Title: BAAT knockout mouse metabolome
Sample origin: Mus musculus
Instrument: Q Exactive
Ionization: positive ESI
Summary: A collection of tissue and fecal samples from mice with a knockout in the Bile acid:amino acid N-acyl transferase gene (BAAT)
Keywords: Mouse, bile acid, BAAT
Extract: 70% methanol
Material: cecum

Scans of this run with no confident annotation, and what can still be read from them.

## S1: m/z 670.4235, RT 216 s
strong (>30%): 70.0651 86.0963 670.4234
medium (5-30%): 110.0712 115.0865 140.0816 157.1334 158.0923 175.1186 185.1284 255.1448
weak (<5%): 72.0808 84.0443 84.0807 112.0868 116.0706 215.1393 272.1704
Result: Best ion formula, uncertain: C30H56N9O8+.
Assigned peaks: 70.0651 C4H8N+; 84.0807 C5H10N+; 86.0963 C5H12N+; 110.0712 C5H8N3+; 112.0868 C5H10N3+; 115.0865 C5H11N2O+; 116.0706 C5H10NO2+; 140.0816 C6H10N3O+; 157.1334 C8H17N2O+; 158.0923 C6H12N3O2+; 175.1186 C6H15N4O2+; 185.1284 C9H17N2O2+; 255.1448 C11H19N4O3+; 670.4234 C30H56N9O8+ precursor

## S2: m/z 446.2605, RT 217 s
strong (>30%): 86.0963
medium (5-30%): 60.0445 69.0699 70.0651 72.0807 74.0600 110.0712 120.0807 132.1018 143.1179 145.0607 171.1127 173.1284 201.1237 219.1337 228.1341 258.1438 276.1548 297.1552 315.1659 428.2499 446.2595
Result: Likely formula C19H35N5O7 ([M+H]+, ion C19H36N5O7+). Class: Polypeptides.
Assigned peaks: 60.0445 C2H6NO+; 69.0699 C5H9+; 70.0651 C4H8N+; 72.0807 C4H10N+; 74.0600 C3H8NO+; 86.0963 C5H12N+; 110.0712 C5H8N3+; 120.0807 C8H10N+; 132.1018 C6H14NO2+; 143.1179 C7H15N2O+; 145.0607 C5H9N2O3+; 171.1127 C8H15N2O2+; 173.1284 C8H17N2O2+; 201.1237 C9H17N2O3+; 219.1337 C9H19N2O4+; 228.1341 C10H18N3O3+; 258.1438 C11H20N3O4+; 276.1548 C11H22N3O5+; 297.1552 C13H21N4O4+; 315.1659 C13H23N4O5+; 428.2499 C19H34N5O6+ loss of H2O; 446.2595 C19H36N5O7+ precursor

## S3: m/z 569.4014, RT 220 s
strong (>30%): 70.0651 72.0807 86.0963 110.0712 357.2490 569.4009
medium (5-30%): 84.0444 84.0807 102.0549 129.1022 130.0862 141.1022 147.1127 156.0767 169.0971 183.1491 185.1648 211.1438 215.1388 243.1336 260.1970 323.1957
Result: Tentatively CCC(C)C(NC(=O)C1CCCN1C(=O)C(N)C(C)C)C(=O)NC(CC(C)C)C(=O)NC(CCCCN)C(=O)O or a related isomer (C28H52N6O6, [M+H]+). Class: Polypeptides.
Assigned peaks: 70.0651 C4H8N+; 72.0807 C4H10N+; 84.0444 C4H6NO+; 84.0807 C5H10N+; 86.0963 C5H12N+; 102.0549 C4H8NO2+; 110.0712 C5H8N3+; 129.1022 C6H13N2O+; 130.0862 C6H12NO2+; 141.1022 C7H13N2O+; 147.1127 C6H15N2O2+; 156.0767 C6H10N3O2+; 169.0971 C8H13N2O2+; 183.1491 C10H19N2O+; 185.1648 C10H21N2O+; 211.1438 C11H19N2O2+; 215.1388 C10H19N2O3+; 243.1336 C11H19N2O4+; 260.1970 C12H26N3O3+; 323.1957 C17H27N2O4+; 357.2490 C17H33N4O4+; 569.4009 C28H53N6O6+ precursor

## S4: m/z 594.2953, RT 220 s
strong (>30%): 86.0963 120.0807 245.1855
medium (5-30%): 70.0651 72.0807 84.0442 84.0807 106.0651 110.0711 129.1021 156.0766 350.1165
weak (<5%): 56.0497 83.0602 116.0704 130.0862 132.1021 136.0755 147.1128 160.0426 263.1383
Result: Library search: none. Tentative formulas, best first: C36H40N3O5+, score 0.34. By mass alone: 156.0766 C6H10N3O2+, 129.1021 C6H13N2O+, 120.0807 C8H10N+, 110.0711 C5H8N3+, 106.0651 C7H8N+, 86.0963 C5H12N+, 84.0807 C5H10N+, 84.0442 C4H6NO+, 72.0807 C4H10N+, 70.0651 C4H8N+. Possible markers: 120.0807 (phenylalanine immonium), 110.0711 (histidine immonium), 86.0963 (leucine or isoleucine immonium).

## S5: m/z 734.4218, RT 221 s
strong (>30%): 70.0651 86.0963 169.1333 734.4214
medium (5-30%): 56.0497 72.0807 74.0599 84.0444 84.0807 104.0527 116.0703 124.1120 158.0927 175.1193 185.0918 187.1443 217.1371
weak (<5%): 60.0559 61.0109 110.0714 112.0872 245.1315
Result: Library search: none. No confident formula. By mass alone: 169.1333 C9H17N2O+, 124.1120 C8H14N+, 116.0703 C5H10NO2+, 112.0872 C5H10N3+, 110.0714 C5H8N3+, 86.0963 C5H12N+, 84.0807 C5H10N+, 84.0444 C4H6NO+, 74.0599 C3H8NO+, 72.0807 C4H10N+, 70.0651 C4H8N+, 56.0497 C3H6N+. Possible markers: 86.0963 (leucine or isoleucine immonium), 84.0807 (lysine or pipecolate immonium), 70.0651 (proline immonium).

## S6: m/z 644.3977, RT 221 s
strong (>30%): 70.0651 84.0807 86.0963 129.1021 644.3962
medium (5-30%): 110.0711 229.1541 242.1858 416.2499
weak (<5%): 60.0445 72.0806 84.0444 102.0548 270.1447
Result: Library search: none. Tentative formulas, best first: C32H55N5NaO7+, score 0.10. By mass alone: 129.1021 C6H13N2O+, 110.0711 C5H8N3+, 86.0963 C5H12N+, 84.0807 C5H10N+, 70.0651 C4H8N+. Possible markers: 86.0963 (leucine or isoleucine immonium), 84.0807 (lysine or pipecolate immonium), 70.0651 (proline immonium).

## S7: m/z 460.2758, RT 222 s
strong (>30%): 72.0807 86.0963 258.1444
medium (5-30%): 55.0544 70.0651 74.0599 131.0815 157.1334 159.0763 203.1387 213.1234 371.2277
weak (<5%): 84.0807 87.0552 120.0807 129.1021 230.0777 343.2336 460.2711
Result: Likely formula C20H37N5O7 ([M+H]+, ion C20H38N5O7+).
Assigned peaks: 55.0544 C4H7+; 70.0651 C4H8N+; 72.0807 C4H10N+; 74.0599 C3H8NO+; 86.0963 C5H12N+; 131.0815 C5H11N2O2+; 157.1334 C8H17N2O+; 159.0763 C6H11N2O3+; 203.1387 C9H19N2O3+; 213.1234 C10H17N2O3+; 258.1444 C11H20N3O4+; 343.2336 C16H31N4O4+; 371.2277 C17H31N4O5+ loss of C3H7NO2; 460.2711 C20H38N5O7+ precursor

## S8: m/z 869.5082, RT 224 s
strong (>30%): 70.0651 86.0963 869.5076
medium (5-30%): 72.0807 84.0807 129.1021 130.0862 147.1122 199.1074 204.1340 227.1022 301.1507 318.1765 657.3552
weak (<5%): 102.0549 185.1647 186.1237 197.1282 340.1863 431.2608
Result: Likely formula C39H68N10O12 ([M+H]+, ion C39H69N10O12+).
Assigned peaks: 70.0651 C4H8N+; 72.0807 C4H10N+; 84.0807 C5H10N+; 86.0963 C5H12N+; 129.1021 C6H13N2O+; 130.0862 C6H12NO2+; 147.1122 C6H15N2O2+; 185.1647 C10H21N2O+; 199.1074 C9H15N2O3+; 204.1340 C8H18N3O3+; 227.1022 C10H15N2O4+; 318.1765 C12H24N5O5+; 340.1863 C16H26N3O5+; 657.3552 C28H49N8O10+; 869.5076 C39H69N10O12+ precursor

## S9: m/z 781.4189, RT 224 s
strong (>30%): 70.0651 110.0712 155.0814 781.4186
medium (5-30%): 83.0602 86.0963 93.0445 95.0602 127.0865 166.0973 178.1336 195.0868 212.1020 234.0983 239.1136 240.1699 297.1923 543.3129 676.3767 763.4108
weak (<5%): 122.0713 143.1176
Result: Best ion formula, uncertain: C34H57N10O11+. This ion alone may not settle the call.
Assigned peaks: 70.0651 C4H8N+; 83.0602 C4H7N2+; 86.0963 C5H12N+; 93.0445 C5H5N2+; 95.0602 C5H7N2+; 110.0712 C5H8N3+; 122.0713 C6H8N3+; 127.0865 C6H11N2O+; 143.1176 C7H15N2O+; 155.0814 C7H11N2O2+; 166.0973 C8H12N3O+; 178.1336 C10H16N3+; 212.1020 C9H14N3O3+; 234.0983 C10H12N5O2+; 239.1136 C10H15N4O3+; 240.1699 C12H22N3O2+; 297.1923 C14H25N4O3+; 676.3767 C31H50N9O8+; 763.4108 C34H55N10O10+ loss of H2O; 781.4186 C34H57N10O11+ precursor

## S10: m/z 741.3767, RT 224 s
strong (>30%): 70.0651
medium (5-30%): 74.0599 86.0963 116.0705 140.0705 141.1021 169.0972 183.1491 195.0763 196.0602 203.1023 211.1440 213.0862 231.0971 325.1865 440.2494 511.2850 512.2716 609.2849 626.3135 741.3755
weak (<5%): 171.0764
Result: Best ion formula, uncertain: C32H53N8O12+.
Chance of each structure for C32H52N8O12 [M+H]+: 12% CC(C)CC(NC(=O)C1CCCN1C(=O)C(C)NC(=O)C(CCC(=O)O)NC(=O)C(N)C(C)O)C(=O)NC(CC(N)=O)C(=O)N1CCCC1C(=O)O (in silico); 88% other
Assigned peaks: 70.0651 C4H8N+; 74.0599 C3H8NO+; 86.0963 C5H12N+; 116.0705 C5H10NO2+; 140.0705 C7H10NO2+; 141.1021 C7H13N2O+; 169.0972 C8H13N2O2+; 171.0764 C7H11N2O3+; 183.1491 C10H19N2O+; 195.0763 C9H11N2O3+; 196.0602 C9H10NO4+; 203.1023 C8H15N2O4+; 211.1440 C11H19N2O2+; 213.0862 C9H13N2O4+; 231.0971 C9H15N2O5+; 511.2850 C22H43N2O11+; 512.2716 C23H38N5O8+; 609.2849 C22H41N8O12+; 626.3135 C27H44N7O10+; 741.3755 C32H53N8O12+ precursor

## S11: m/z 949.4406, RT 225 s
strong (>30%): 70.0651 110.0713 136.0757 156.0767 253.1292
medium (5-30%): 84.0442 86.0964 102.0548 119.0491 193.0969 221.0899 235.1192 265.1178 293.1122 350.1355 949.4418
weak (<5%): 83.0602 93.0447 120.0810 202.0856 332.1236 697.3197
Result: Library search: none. No confident formula. By mass alone: 156.0767 C6H10N3O2+, 136.0757 C8H10NO+, 110.0713 C5H8N3+, 102.0548 C4H8NO2+, 86.0964 C5H12N+, 84.0442 C4H6NO+, 70.0651 C4H8N+. Possible markers: 136.0757 (tyrosine immonium), 110.0713 (histidine immonium), 70.0651 (proline immonium).

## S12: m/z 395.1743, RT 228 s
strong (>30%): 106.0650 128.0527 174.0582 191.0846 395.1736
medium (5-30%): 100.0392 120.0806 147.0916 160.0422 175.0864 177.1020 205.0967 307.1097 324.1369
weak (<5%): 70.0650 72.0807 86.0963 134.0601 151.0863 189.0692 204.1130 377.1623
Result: Likely formula C18H26N4O4S ([M+H]+, ion C18H27N4O4S+). Class: Carboxylic acids and derivatives.
Chance of each structure for C18H26N4O4S [M+H]+: 19% CC(N)C(=O)NC(C(=O)NCC1NC(C(=O)O)C(C)(C)S1)c1ccccc1 (in silico); 81% other
Assigned peaks: 72.0807 C4H10N+; 86.0963 C5H12N+; 100.0392 C4H6NO2+; 106.0650 C7H8N+; 120.0806 C8H10N+; 128.0527 C6H10NS+; 147.0916 C9H11N2+; 160.0422 C6H10NO2S+; 174.0582 C7H12NO2S+; 175.0864 C10H11N2O+; 177.1020 C10H13N2O+; 204.1130 C11H14N3O+; 205.0967 C11H13N2O2+; 307.1097 C15H19N2O3S+ loss of C3H8N2O; 324.1369 C15H22N3O3S+ loss of C3H5NO; 395.1736 C18H27N4O4S+ precursor

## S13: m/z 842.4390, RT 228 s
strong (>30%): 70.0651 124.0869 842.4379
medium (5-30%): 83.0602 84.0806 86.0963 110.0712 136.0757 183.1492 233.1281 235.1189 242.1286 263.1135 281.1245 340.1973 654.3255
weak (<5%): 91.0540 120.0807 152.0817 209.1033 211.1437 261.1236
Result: Likely formula C40H59N9O11 ([M+H]+, ion C40H60N9O11+).
Assigned peaks: 70.0651 C4H8N+; 83.0602 C4H7N2+; 84.0806 C5H10N+; 86.0963 C5H12N+; 91.0540 C7H7+; 110.0712 C5H8N3+; 120.0807 C8H10N+; 124.0869 C6H10N3+; 136.0757 C8H10NO+; 183.1492 C10H19N2O+; 209.1033 C9H13N4O2+; 233.1281 C13H17N2O2+; 235.1189 C11H15N4O2+; 242.1286 C14H16N3O+; 261.1236 C14H17N2O3+; 263.1135 C12H15N4O3+; 842.4379 C40H60N9O11+ precursor

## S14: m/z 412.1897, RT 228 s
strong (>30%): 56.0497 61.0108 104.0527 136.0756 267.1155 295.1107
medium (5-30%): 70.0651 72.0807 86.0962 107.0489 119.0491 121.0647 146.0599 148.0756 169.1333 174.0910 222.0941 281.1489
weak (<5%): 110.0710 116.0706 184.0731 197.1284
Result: Likely Met-Tyr-Val, CSCCC(N)C(=O)NC(Cc1ccc(O)cc1)C(=O)NC(C(=O)O)C(C)C or a close isomer (C19H29N3O5S, [M+H]+).
Chance of each structure for C19H29N3O5S [M+H]+: 73% Met-Tyr-Val, CSCCC(N)C(=O)NC(Cc1ccc(O)cc1)C(=O)NC(C(=O)O)C(C)C; 27% other
Assigned peaks: 56.0497 C3H6N+; 61.0108 C2H5S+; 70.0651 C4H8N+; 72.0807 C4H10N+; 86.0962 C5H12N+; 104.0527 C4H10NS+; 107.0489 C7H7O+; 116.0706 C5H10NO2+; 119.0491 C8H7O+; 121.0647 C8H9O+; 136.0756 C8H10NO+; 146.0599 C9H8NO+; 148.0756 C9H10NO+; 169.1333 C9H17N2O+; 174.0910 C11H12NO+; 197.1284 C10H17N2O2+; 222.0941 C12H16NOS+; 267.1155 C13H19N2O2S+; 281.1489 C14H21N2O4+; 295.1107 C14H19N2O3S+

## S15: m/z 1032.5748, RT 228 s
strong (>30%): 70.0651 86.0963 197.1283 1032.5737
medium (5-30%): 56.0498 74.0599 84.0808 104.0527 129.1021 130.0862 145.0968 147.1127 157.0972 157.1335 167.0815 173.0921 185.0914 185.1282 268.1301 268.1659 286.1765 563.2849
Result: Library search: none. No confident formula. By mass alone: 173.0921 C7H13N2O3+, 167.0815 C8H11N2O2+, 157.1335 C8H17N2O+, 157.0972 C7H13N2O2+, 147.1127 C6H15N2O2+, 145.0968 C6H13N2O2+, 130.0862 C6H12NO2+, 129.1021 C6H13N2O+, 86.0963 C5H12N+, 84.0808 C5H10N+, 74.0599 C3H8NO+, 70.0651 C4H8N+, 56.0498 C3H6N+. Possible markers: 86.0963 (leucine or isoleucine immonium), 84.0808 (lysine or pipecolate immonium), 70.0651 (proline immonium).

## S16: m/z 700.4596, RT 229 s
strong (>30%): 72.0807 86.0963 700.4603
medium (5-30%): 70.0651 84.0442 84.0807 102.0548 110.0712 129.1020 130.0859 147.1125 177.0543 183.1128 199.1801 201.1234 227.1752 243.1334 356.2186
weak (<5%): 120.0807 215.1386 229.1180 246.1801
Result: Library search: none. No confident formula. By mass alone: 147.1125 C6H15N2O2+, 130.0859 C6H12NO2+, 129.1020 C6H13N2O+, 110.0712 C5H8N3+, 102.0548 C4H8NO2+, 86.0963 C5H12N+, 84.0807 C5H10N+, 84.0442 C4H6NO+, 72.0807 C4H10N+, 70.0651 C4H8N+. Possible markers: 86.0963 (leucine or isoleucine immonium), 84.0807 (lysine or pipecolate immonium), 70.0651 (proline immonium).

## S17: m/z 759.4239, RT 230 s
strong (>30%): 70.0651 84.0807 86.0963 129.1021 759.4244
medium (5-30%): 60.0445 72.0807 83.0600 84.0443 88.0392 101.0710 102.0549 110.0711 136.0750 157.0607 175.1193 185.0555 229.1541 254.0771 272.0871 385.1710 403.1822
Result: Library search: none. Tentative formulas, best first: C33H59N8O12+, score 0.12. By mass alone: 157.0607 C6H9N2O3+, 129.1021 C6H13N2O+, 110.0711 C5H8N3+, 102.0549 C4H8NO2+, 101.0710 C4H9N2O+, 88.0392 C3H6NO2+, 86.0963 C5H12N+, 84.0807 C5H10N+, 84.0443 C4H6NO+, 83.0600 C4H7N2+, 72.0807 C4H10N+, 70.0651 C4H8N+, 60.0445 C2H6NO+. Possible markers: 86.0963 (leucine or isoleucine immonium), 84.0807 (lysine or pipecolate immonium), 84.0443 (glutamate or glutamine fragment).

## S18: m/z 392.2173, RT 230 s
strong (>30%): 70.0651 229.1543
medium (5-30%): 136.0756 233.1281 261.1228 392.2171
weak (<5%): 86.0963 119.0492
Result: Tentatively Tyr-Pro-Ile, CCC(C)C(NC(=O)C1CCCN1C(=O)C(N)Cc1ccc(O)cc1)C(=O)O or a related isomer (C20H29N3O5, [M+H]+).
Chance of each structure for C20H29N3O5 [M+H]+: 19% Tyr-Pro-Ile, CCC(C)C(NC(=O)C1CCCN1C(=O)C(N)Cc1ccc(O)cc1)C(=O)O; 18% Tyr-Pro-Leu, CC(C)CC(NC(=O)C1CCCN1C(=O)C(N)Cc1ccc(O)cc1)C(=O)O; 63% other
Assigned peaks: 70.0651 C4H8N+; 86.0963 C5H12N+; 136.0756 C8H10NO+; 229.1543 C11H21N2O3+; 233.1281 C13H17N2O2+; 261.1228 C14H17N2O3+; 392.2171 C20H30N3O5+ precursor

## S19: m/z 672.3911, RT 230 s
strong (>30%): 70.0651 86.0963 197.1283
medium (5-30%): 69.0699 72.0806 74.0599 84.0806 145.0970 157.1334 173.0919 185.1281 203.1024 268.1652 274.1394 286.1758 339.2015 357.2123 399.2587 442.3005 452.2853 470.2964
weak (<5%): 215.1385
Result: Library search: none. No confident formula. By mass alone: 173.0919 C7H13N2O3+, 157.1334 C8H17N2O+, 145.0970 C6H13N2O2+, 86.0963 C5H12N+, 84.0806 C5H10N+, 74.0599 C3H8NO+, 72.0806 C4H10N+, 70.0651 C4H8N+, 69.0699 C5H9+. Possible markers: 86.0963 (leucine or isoleucine immonium), 70.0651 (proline immonium).

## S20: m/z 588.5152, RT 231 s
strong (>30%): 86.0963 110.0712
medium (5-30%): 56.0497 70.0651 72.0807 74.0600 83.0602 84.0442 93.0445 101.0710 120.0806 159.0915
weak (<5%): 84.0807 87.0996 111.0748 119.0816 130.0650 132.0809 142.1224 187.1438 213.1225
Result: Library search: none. No confident formula. By mass alone: 159.0915 C10H11N2+, 120.0806 C8H10N+, 110.0712 C5H8N3+, 101.0710 C4H9N2O+, 93.0445 C5H5N2+, 86.0963 C5H12N+, 84.0442 C4H6NO+, 83.0602 C4H7N2+, 74.0600 C3H8NO+, 72.0807 C4H10N+, 70.0651 C4H8N+, 56.0497 C3H6N+. Possible markers: 110.0712 (histidine immonium), 86.0963 (leucine or isoleucine immonium), 70.0651 (proline immonium).

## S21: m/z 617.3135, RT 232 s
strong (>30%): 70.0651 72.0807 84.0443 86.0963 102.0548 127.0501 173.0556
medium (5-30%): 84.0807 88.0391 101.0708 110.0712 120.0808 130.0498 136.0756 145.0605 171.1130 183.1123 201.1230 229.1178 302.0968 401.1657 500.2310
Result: Best ion formula, uncertain: C26H45N6O11+. This spectrum alone may not be enough to confirm it.
Assigned peaks: 70.0651 C4H8N+; 72.0807 C4H10N+; 84.0443 C4H6NO+; 84.0807 C5H10N+; 86.0963 C5H12N+; 88.0391 C3H6NO2+; 101.0708 C4H9N2O+; 102.0548 C4H8NO2+; 110.0712 C5H8N3+; 120.0808 C8H10N+; 127.0501 C5H7N2O2+; 130.0498 C5H8NO3+; 136.0756 C8H10NO+; 145.0605 C5H9N2O3+; 171.1130 C8H15N2O2+; 173.0556 C6H9N2O4+; 183.1123 C9H15N2O2+; 201.1230 C9H17N2O3+; 229.1178 C10H17N2O4+; 302.0968 C23H12N+; 401.1657 C16H25N4O8+

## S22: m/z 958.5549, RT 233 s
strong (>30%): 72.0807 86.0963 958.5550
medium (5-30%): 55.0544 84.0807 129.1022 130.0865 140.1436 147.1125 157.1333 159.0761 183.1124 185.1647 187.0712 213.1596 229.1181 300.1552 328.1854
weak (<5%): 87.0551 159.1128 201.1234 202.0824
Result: Best ion formula, uncertain: C42H76N11O14+. Class: Carboxylic acids and derivatives.
Assigned peaks: 55.0544 C4H7+; 72.0807 C4H10N+; 84.0807 C5H10N+; 86.0963 C5H12N+; 87.0551 C3H7N2O+; 129.1022 C6H13N2O+; 130.0865 C6H12NO2+; 140.1436 C9H18N+; 147.1125 C6H15N2O2+; 157.1333 C8H17N2O+; 159.0761 C6H11N2O3+; 159.1128 C7H15N2O2+; 183.1124 C9H15N2O2+; 185.1647 C10H21N2O+; 187.0712 C7H11N2O4+; 201.1234 C9H17N2O3+; 213.1596 C11H21N2O2+; 229.1181 C10H17N2O4+; 300.1552 C13H22N3O5+; 328.1854 C15H26N3O5+; 958.5550 C42H76N11O14+ precursor
